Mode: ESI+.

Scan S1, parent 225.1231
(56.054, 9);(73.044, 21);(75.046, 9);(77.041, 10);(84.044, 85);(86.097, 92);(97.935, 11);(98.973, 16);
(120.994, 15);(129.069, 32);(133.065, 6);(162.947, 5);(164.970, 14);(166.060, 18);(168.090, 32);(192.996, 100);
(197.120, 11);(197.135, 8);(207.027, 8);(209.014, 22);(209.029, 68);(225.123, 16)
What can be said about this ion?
Best ion formula, uncertain: C11H17N2O3+. Much of the strong signal is not assigned to this ion. Eluted at 4.3 min.

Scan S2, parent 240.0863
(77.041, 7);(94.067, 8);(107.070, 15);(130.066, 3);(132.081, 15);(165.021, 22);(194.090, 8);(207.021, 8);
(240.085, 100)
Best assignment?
Tentative formulas, best first: C11H14NO5+ 0.75. If right, neutral C11H13NO5, [M+H]+. If C11H14NO5+: peaks explained: 132.081 C9H10N+, 130.066 C9H8N+. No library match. Eluted at 4.3 min.

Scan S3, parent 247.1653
(56.053, 5);(56.971, 1);(57.060, 4);(58.070, 2);(60.047, 20);(69.072, 22);(70.032, 2);(86.097, 100) [C5H12N+];
(98.978, 1);(116.070, 7) [C5H10NO2+];(134.081, 28) [C5H12NO3+];(144.058, 2);(148.098, 1);(156.083, 3);(160.072, 4);(173.125, 1);
(247.163, 1) [C11H23N2O4+ precursor]
Which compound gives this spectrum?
Ion C11H23N2O4+, likely [M+H]+ of C11H22N2O4; structure open. A better scan would help confirm this. Eluted at 4.3 min.

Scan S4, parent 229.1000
(60.989, 4);(61.012, 4);(70.066, 63) [C4H8N+];(72.084, 6);(80.948, 3);(84.047, 17);(88.998, 4);(97.073, 7);
(98.059, 9);(107.008, 6);(118.919, 10);(125.070, 90);(136.929, 7);(137.019, 7);(144.068, 3);(153.067, 8) [C7H9N2O2+];
(153.103, 37) [C8H13N2O+];(181.097, 100) [C9H13N2O2+];(187.976, 5);(188.075, 3);(211.154, 5);(229.103, 10) [C10H17N2O2S+ precursor]
Identity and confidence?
Best ion formula, uncertain: C10H17N2O2S+. The call may need more than this one scan. Eluted at 4.3 min.
Chance of each structure for C10H16N2O2S [M+H]+: cyclo(methionylpropyl), CSCCC1NC(=O)C2CCCN2C1=O, p=0.35; not listed, p=0.65

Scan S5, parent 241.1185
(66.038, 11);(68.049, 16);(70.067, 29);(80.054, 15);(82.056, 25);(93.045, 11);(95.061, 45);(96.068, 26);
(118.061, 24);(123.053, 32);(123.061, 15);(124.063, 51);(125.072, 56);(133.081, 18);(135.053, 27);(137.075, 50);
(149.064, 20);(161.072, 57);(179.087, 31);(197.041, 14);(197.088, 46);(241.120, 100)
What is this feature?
Best ion formula, uncertain: C11H17N2O4+. Eluted at 4.4 min.

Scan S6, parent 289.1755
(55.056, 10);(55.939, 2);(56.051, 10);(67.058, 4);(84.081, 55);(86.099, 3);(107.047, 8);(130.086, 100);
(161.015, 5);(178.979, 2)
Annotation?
Small ions: 84.081 C5H10N+. Possible markers: 84.081 (lysine or pipecolate immonium). Tentative formulas, best first: C13H25N2O5+ 0.21. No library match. Eluted at 4.4 min.

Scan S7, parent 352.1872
(69.073, 6);(75.057, 10);(86.098, 54);(91.055, 6) [C7H7+];(95.052, 1);(119.050, 9) [C8H7O+];(123.044, 8) [C7H7O2+];(136.075, 39) [C8H10NO+];
(143.117, 100) [C7H15N2O+];(147.042, 9);(148.073, 1);(165.054, 31) [C9H9O3+];(171.113, 14) [C8H15N2O2+];(182.081, 30) [C9H12NO3+];(211.107, 1);(295.169, 1)
What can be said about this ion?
[M+H]+ of C17H25N3O5; a weak lead is Gly-Ile-Tyr, CCC(C)C(NC(=O)CN)C(=O)NC(Cc1ccc(O)cc1)C(=O)O or something close to it. Eluted at 4.4 min.
Chance of each structure for C17H25N3O5 [M+H]+: Gly-Leu-Tyr, CC(C)CC(NC(=O)CN)C(=O)NC(Cc1ccc(O)cc1)C(=O)O, p=0.20; Gly-Ile-Tyr, CCC(C)C(NC(=O)CN)C(=O)NC(Cc1ccc(O)cc1)C(=O)O, p=0.12; not listed, p=0.68

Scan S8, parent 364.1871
(70.067, 27);(74.061, 6) [C3H8NO+];(77.040, 3);(93.071, 3);(103.055, 10) [C8H7+];(116.071, 58) [C5H10NO2+];(119.073, 5);(120.082, 100) [C8H10N+];
(142.086, 3);(143.072, 5);(158.097, 13) [C11H12N+];(159.091, 8) [C10H11N2+];(176.107, 93) [C11H14NO+];(181.097, 3);(186.092, 18) [C12H12NO+];(199.109, 3);
(203.118, 4);(217.114, 10);(221.127, 53);(227.104, 13) [C10H15N2O4+];(249.122, 27) [C13H17N2O3+];(346.178, 7) [C18H24N3O4+]
Identity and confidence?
[M+H]+ of C18H25N3O5; a weak lead is Phe-Thr-Pro, CC(O)C(NC(=O)C(N)Cc1ccccc1)C(=O)N1CCCC1C(=O)O or something close to it. Eluted at 4.4 min.
Chance of each structure for C18H25N3O5 [M+H]+: Phe-Thr-Pro, CC(O)C(NC(=O)C(N)Cc1ccccc1)C(=O)N1CCCC1C(=O)O, p=0.52; not listed, p=0.48

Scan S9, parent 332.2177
(56.053, 3);(57.035, 1);(58.066, 2);(69.071, 4);(72.083, 3);(73.074, 1);(74.061, 10) [C3H8NO+];(84.047, 4);
(86.098, 20);(98.098, 1);(101.069, 8);(119.081, 2);(122.101, 1);(124.115, 5);(126.125, 2);(142.120, 11);
(143.120, 4);(168.079, 1);(169.132, 4);(187.144, 100) [C9H19N2O2+];(215.141, 11) [C13H17N3+•];(231.177, 2)
What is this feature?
Best ion formula, uncertain: C15H30N3O5+. The call may need more than this one scan. Eluted at 4.4 min.

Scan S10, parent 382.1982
(60.046, 6);(69.073, 1);(86.097, 24) [C5H12N+];(119.051, 2);(123.041, 5) [C2H7N2O4+];(126.096, 3);(128.110, 10);(136.079, 11);
(146.062, 10);(155.115, 4);(165.054, 16);(173.128, 100) [C8H17N2O2+];(182.075, 6);(201.120, 13);(239.166, 5) [C14H23O3+];(261.140, 5)
What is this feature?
Best ion formula, uncertain: C18H28N3O6+. A better scan would help confirm this. Eluted at 4.4 min.
Chance of each structure for C18H27N3O6 [M+H]+: Ile-Ser-Tyr, CCC(C)C(N)C(=O)NC(CO)C(=O)NC(Cc1ccc(O)cc1)C(=O)O, p=0.24; not listed, p=0.76

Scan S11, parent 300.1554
(55.059, 2);(70.067, 42);(84.046, 10);(86.097, 100) [C5H12N+];(88.078, 3);(89.073, 2);(116.070, 71) [C5H10NO2+];(121.072, 2);
(129.068, 5);(133.010, 2);(156.138, 15) [C9H18NO+];(157.134, 75) [C8H17N2O+];(185.128, 8) [C9H17N2O2+];(197.128, 30) [C10H17N2O2+];(209.113, 2);(210.092, 2);
(229.150, 5);(249.986, 2);(254.074, 2);(254.134, 3);(282.142, 3);(284.051, 7)
Which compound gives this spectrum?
Ion C13H22N3O5+, likely [M+H]+ of C13H21N3O5; structure open. A better scan would help confirm this. Eluted at 4.5 min.

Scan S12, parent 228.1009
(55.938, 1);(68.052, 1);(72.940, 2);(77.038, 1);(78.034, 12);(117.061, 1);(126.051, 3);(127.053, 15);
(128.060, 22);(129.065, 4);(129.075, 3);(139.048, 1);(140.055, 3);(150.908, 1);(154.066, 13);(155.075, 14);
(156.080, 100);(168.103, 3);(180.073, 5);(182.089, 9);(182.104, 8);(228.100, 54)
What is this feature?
Tentative formulas, best first: C14H14NO2+ 0.58. If C14H14NO2+: assigned ions: 156.080 C11H10N+, 154.066 C11H8N+, 78.034 C5H4N+. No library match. Eluted at 4.5 min.

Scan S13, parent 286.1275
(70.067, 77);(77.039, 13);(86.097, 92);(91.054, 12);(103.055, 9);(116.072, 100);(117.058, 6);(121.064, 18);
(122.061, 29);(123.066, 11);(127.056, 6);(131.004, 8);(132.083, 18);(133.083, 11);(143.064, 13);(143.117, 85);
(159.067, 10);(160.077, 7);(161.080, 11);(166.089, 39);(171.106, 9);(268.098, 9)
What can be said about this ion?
Best ion formula, uncertain: C16H17N2O3+. What was isolated is the M+1 isotope of that ion. Eluted at 4.5 min.

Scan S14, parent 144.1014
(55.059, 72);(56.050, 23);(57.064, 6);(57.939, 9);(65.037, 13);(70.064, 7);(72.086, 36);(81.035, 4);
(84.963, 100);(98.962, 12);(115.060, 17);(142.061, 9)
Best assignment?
Best ion formula, uncertain: C7H14NO2+. Much of the strong signal is not assigned to this ion. Eluted at 4.5 min.

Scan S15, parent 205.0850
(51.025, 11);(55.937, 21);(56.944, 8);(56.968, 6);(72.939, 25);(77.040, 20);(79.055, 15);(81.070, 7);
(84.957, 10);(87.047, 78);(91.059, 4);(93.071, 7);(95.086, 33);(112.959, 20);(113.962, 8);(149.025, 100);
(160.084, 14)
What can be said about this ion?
Best ion formula, uncertain: C12H13O3+. The call may need more than this one scan. Much of the strong signal is not assigned to this ion. Eluted at 4.5 min.

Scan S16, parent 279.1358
(57.072, 2);(65.041, 6);(80.028, 2);(93.034, 4) [C6H5O+];(121.028, 10) [C7H5O2+];(131.061, 2);(132.069, 3);(145.078, 1);
(147.091, 36) [C9H11N2+];(149.023, 100) [C8H5O3+];(171.039, 2);(173.049, 3);(201.046, 11)
What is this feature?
Best ion formula, uncertain: C14H19N2O4+. Eluted at 4.5 min.

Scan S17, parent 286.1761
(70.068, 59);(75.055, 4);(86.097, 82) [C5H12N+];(115.064, 2);(116.070, 100) [C5H10NO2+];(121.066, 14) [C8H9O+];(123.068, 5);(127.059, 3);
(130.069, 3);(143.117, 77) [C7H15N2O+];(152.902, 5);(160.071, 5) [C5H10N3O3+];(161.075, 9);(166.088, 14) [C9H12NO2+];(240.123, 15) [C12H18NO4+];(244.958, 4);
(268.091, 9)
What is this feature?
[M+H]+ of C13H23N3O4; a weak lead is Gly-Ile-Pro, CCC(C)C(NC(=O)CN)C(=O)N1CCCC1C(=O)O or something close to it. Eluted at 4.5 min.
Chance of each structure for C13H23N3O4 [M+H]+: Gly-Ile-Pro, CCC(C)C(NC(=O)CN)C(=O)N1CCCC1C(=O)O, p=0.37; Gly-Leu-Pro, CC(C)CC(NC(=O)CN)C(=O)N1CCCC1C(=O)O, p=0.04; not listed, p=0.59

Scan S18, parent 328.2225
(55.057, 14);(55.935, 2);(69.072, 11);(70.067, 34);(72.083, 35);(86.097, 89) [C5H12N+];(114.090, 4);(116.070, 63) [C5H10NO2+];
(162.115, 1);(185.166, 100) [C10H21N2O+];(196.937, 3);(213.164, 14);(229.159, 9);(254.138, 3)
What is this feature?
[M+H]+ of C16H29N3O4; a weak lead is Leu-Val-Pro, CC(C)CC(N)C(=O)NC(C(=O)N1CCCC1C(=O)O)C(C)C or something close to it. Class: Carboxylic acids and derivatives. Eluted at 4.5 min.
Chance of each structure for C16H29N3O4 [M+H]+: Ile-Val-Pro, CCC(C)C(N)C(=O)NC(C(=O)N1CCCC1C(=O)O)C(C)C, p=0.10; Val-Ile-Pro, CCC(C)C(NC(=O)C(N)C(C)C)C(=O)N1CCCC1C(=O)O, p=0.08; Leu-Val-Pro, CC(C)CC(N)C(=O)NC(C(=O)N1CCCC1C(=O)O)C(C)C, p=0.06; Val-Leu-Pro, CC(C)CC(NC(=O)C(N)C(C)C)C(=O)N1CCCC1C(=O)O, p=0.04; not listed, p=0.72

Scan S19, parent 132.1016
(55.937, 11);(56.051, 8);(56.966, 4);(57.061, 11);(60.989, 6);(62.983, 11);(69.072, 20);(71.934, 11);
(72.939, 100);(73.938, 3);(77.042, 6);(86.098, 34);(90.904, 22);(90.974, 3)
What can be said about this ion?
The ion is C6H14NO2+. Much of the strong signal is not assigned to this ion. Eluted at 4.5 min.

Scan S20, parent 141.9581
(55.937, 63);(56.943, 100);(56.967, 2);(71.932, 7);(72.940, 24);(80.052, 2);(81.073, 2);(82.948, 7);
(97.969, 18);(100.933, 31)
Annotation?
Likely inorganic or metal-containing ion. Eluted at 4.5 min.

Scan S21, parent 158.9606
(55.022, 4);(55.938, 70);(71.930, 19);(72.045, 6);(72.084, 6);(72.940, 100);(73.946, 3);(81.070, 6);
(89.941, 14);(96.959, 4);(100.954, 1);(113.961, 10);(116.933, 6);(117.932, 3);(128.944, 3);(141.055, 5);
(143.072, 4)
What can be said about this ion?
Likely inorganic or metal-containing ion. Eluted at 4.5 min.

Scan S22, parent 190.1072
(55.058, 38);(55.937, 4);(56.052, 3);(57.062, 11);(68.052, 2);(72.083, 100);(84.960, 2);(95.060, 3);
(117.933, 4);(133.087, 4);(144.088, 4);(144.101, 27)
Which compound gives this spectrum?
Best ion formula, uncertain: C8H16NO4+. The call may need more than this one scan. Much of the strong signal is not assigned to this ion. Eluted at 4.5 min.

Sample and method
Source given for the study: vinegar
Mass spectrometer: Agilent 5977B,  TripleTOF5600
Material: commercial vinegar
Dataset: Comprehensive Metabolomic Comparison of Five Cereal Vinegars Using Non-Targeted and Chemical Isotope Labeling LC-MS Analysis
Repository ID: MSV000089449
